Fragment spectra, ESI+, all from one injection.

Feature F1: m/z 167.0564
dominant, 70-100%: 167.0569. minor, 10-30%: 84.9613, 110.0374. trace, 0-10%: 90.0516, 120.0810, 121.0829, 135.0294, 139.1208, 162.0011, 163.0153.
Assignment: Ion formula probably C6H7N4O2+. It comes off at 50 s.

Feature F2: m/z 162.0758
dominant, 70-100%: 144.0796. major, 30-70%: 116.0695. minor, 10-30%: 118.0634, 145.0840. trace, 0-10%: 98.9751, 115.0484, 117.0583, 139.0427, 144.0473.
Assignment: Likely formula C6H11NO4 ([M+H]+, ion C6H12NO4+). Some main peaks are unassigned, so the spectrum may be mixed. It comes off at 68 s.

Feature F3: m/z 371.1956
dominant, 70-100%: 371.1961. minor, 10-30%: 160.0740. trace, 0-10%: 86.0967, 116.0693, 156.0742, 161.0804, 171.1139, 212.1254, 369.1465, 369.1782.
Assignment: Ion formula probably C21H27N2O4+. It comes off at 140 s.

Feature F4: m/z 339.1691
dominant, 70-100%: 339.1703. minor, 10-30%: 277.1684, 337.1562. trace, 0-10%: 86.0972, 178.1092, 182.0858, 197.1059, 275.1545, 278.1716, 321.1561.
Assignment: Ion formula probably C20H23N2O3+. This scan alone may not settle the call. It comes off at 154 s.

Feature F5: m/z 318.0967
dominant, 70-100%: 123.0434 [C7H7O2+ (loss of C9H9NO4)], 136.0387 [C7H6NO2+ (loss of C9H10O4)]. major, 30-70%: 154.0496 [C7H8NO3+ (loss of C9H8O3)]. minor, 10-30%: 108.0441 [C6H6NO+], 132.0821, 144.0796 [C10H10N+ (loss of C6H6O6)], 159.0921, 165.0555, 211.0895, 303.0954.
Assignment: Likely formula C16H15NO6 ([M+H]+, ion C16H16NO6+). (p = 0.80). It comes off at 154 s.
Candidates, with the chance of each: O=C(CCc1ccc(O)c(O)c1)Nc1ccc(O)cc1C(=O)O as [M+H]+, p=0.19; Sophorol, O=C1c2ccc(O)cc2OCC1c1cc2c(cc1O)OCO2 as [M+NH4]+, p=0.04; O=C(CCc1ccc(O)cc1O)Nc1cc(O)ccc1C(=O)O as [M+H]+, p=0.04; O=C(CCc1ccc(O)cc1O)Nc1ccc(O)cc1C(=O)O as [M+H]+, p=0.03; none of these, p=0.70

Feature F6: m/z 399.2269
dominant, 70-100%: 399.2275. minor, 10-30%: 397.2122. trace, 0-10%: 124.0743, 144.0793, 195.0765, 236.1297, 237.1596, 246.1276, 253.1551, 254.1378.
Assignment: No annotation. It comes off at 155 s.

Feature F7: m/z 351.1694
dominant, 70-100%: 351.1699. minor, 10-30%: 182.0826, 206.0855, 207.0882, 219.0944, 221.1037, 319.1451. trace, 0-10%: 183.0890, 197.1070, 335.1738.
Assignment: Ion formula probably C21H23N2O3+. It comes off at 159 s.

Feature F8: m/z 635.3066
dominant, 70-100%: 343.1650 [C19H23N2O4+], 635.3077 [precursor]. minor, 10-30%: 344.1700, 633.3378. trace, 0-10%: 89.0591, 133.0859, 164.0709 [C9H10NO2+], 239.1523, 269.1260 [C16H17N2O2+], 511.2285 [C29H35O8+ (loss of C5H8N4)].
Assignment: Ion formula probably C34H43N4O8+. This spectrum alone may not be enough to confirm it. (p = 0.53). It comes off at 162 s.

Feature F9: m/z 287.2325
dominant, 70-100%: 184.1683 [C11H22NO+ from *CCCNC(=O)CCCCCCC]. minor, 10-30%: 127.1123 [C8H15O+ from *C(=O)CCCCCCC], 155.0847 [C12H11+ (loss of C3H20N2O3)]. trace, 0-10%: 79.0597, 115.0513, 145.1028, 169.0770, 222.1596, 239.1801, 275.0875.
Assignment: Likely carboxymethyl-dimethyl-[3-(octanoylamino)propyl]azanium, CCCCCCCC(=O)NCCC[N+](C)(C)CC(=O)[O-] (C15H30N2O3, [M+H]+). This scan alone may not settle the call. (p = 0.77). It comes off at 164 s.
Candidates for C15H30N2O3 [M+H]+, with the chance of each: carboxymethyl-dimethyl-[3-(octanoylamino)propyl]azanium, CCCCCCCC(=O)NCCC[N+](C)(C)CC(=O)[O-], p=0.77; none of these, p=0.23

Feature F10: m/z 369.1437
dominant, 70-100%: 188.0704 [C11H10NO2+ (loss of C9H11NO3)]. major, 30-70%: 123.0429 [C7H7O2+], 146.0611, 159.0908 [C10H11N2+], 205.0967 [C11H13N2O2+ (loss of C9H8O3)]. minor, 10-30%: 130.0657 [C9H8N+], 132.0814, 166.0863 [C9H12NO2+], 323.1364 [C19H19N2O3+ (loss of CH2O2)], 367.1701.
Assignment: Likely formula C20H20N2O5 ([M+H]+, ion C20H21N2O5+). Class: Carboxylic acids and derivatives. (p = 0.84). It comes off at 166 s.
Candidates for C20H20N2O5 [M+H]+, with the chance of each: O=C(CCc1ccc(O)c(O)c1)NC(Cc1c[nH]c2ccccc12)C(=O)O (in silico), p=0.20; none of these, p=0.80

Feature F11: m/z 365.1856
dominant, 70-100%: 365.1862 [precursor]. major, 30-70%: 249.1381 [C17H17N2+ (loss of C5H8O3)], 251.1544 [C17H19N2+ (loss of C5H6O3)]. minor, 10-30%: 182.0851, 195.0887 [C10H13NO3+•], 197.1050 [C10H15NO3+•], 206.0841 [C14H10N2+•], 207.0935, 219.0904 [C15H11N2+ (loss of C7H14O3)], 221.1039 [C12H15NO3+•].
Assignment: Likely formula C22H24N2O3 ([M+H]+, ion C22H25N2O3+). (p = 0.81). It comes off at 182 s.
Candidates for C22H24N2O3 [M+H]+, with the chance of each: CCC1CN1c1cccc2ccc(C=C(C#N)C(=O)CCC(O)CO)cc12, p=0.07; CCC1CN1c1ccc2cc(C=C(C#N)C(=O)CCC(O)CO)ccc2c1, p=0.05; none of these, p=0.88

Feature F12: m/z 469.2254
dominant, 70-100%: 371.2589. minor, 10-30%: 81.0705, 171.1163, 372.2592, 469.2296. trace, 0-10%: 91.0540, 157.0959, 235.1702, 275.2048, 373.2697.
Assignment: By mass alone: 171.1163 C13H15+, 91.0540 C7H7+, 81.0705 C6H9+. It comes off at 190 s.

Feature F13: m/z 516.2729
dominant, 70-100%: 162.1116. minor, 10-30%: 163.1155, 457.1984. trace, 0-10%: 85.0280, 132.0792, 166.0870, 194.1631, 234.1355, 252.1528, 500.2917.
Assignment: Losses from the precursor: C3H9N to 457.1984. By mass alone: 85.0280 C4H5O2+. It comes off at 194 s.

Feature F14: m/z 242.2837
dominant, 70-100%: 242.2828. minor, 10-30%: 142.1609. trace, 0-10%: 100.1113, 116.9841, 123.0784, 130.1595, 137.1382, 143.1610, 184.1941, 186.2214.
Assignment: Losses from the precursor: C4H8 to 186.2214. By mass alone: 130.1595 C8H20N+, 100.1113 C6H14N+. It comes off at 198 s.

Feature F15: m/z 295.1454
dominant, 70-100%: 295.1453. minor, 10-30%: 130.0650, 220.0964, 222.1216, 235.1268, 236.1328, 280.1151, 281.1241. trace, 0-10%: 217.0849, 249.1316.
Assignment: By mass alone: 130.0650 C9H8N+. Commonly read as 130.0650 (indole methylene), though other structures fit. It comes off at 201 s.

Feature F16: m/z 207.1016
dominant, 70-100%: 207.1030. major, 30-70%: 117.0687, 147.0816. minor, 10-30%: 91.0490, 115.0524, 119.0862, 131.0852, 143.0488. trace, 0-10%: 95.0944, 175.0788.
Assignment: By mass alone: 131.0852 C10H11+, 117.0687 C9H9+. It comes off at 207 s.

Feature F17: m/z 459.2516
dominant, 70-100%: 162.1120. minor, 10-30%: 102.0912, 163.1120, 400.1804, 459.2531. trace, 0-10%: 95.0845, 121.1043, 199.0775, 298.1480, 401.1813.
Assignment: By mass alone: 163.1120 C11H15O+, 95.0845 C7H11+. Tentative formulas, best first: C22H39N2O6S+ (69% of fragment height). It comes off at 208 s.

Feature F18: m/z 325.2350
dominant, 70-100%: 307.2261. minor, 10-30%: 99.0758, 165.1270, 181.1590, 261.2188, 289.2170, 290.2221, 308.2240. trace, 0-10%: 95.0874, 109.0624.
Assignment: Losses from the precursor: CH2O2 + H2O to 261.2188. Tentative formulas, best first: C19H33O4+ (44% of fragment height). If right, neutral C19H32O4, [M+H]+. If C19H33O4+: assigned ions: 307.2261 C19H31O3+, 289.2170 C19H29O2+, 261.2188 C18H29O+, 181.1590 C12H21O+, 165.1270 C11H17O+. It comes off at 272 s.

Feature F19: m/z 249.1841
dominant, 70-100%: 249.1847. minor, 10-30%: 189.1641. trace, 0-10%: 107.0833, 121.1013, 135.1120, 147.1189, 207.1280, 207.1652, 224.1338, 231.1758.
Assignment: The ion is C16H25O2+. It comes off at 295 s.

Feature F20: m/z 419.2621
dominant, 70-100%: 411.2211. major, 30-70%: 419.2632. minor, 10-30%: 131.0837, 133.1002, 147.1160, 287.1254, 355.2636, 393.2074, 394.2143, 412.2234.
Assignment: By mass alone: 147.1160 C11H15+, 133.1002 C10H13+. It comes off at 301 s.

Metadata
Organism: Homo sapiens
Mass spectrometer: maXis
Sample: method: reverse phase C18, ESI positive, maXis II; extract: methanol-water (1:1); clinical group: liver cirrhosis; material: feces
Dataset: twin study
MassIVE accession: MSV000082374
